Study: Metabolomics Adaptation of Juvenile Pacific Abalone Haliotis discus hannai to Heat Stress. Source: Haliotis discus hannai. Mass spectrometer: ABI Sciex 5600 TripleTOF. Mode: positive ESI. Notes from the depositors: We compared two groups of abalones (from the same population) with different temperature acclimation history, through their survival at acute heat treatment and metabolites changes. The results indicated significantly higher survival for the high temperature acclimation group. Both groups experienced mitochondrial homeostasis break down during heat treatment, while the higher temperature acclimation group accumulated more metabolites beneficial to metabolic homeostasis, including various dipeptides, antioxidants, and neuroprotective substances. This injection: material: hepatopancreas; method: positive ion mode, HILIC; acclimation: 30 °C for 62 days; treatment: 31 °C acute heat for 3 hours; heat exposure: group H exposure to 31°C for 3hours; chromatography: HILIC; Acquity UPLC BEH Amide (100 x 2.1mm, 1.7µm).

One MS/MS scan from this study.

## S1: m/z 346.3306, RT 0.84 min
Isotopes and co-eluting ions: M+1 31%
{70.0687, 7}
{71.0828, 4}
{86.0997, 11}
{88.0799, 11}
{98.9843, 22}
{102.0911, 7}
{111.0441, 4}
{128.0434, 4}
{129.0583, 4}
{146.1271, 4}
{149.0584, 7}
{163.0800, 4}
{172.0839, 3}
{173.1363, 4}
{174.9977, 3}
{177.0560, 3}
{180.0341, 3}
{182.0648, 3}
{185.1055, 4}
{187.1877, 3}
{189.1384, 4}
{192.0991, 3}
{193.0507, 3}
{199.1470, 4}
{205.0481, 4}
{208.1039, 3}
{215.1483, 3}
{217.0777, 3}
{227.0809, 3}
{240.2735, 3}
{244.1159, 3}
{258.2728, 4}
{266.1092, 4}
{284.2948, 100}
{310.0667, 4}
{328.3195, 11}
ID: Fragment formulas: 284.2948 C18H38NO+, 102.0911 C5H12NO+. Ion formula probably C20H44NO3+. Estimated probability 0.53.
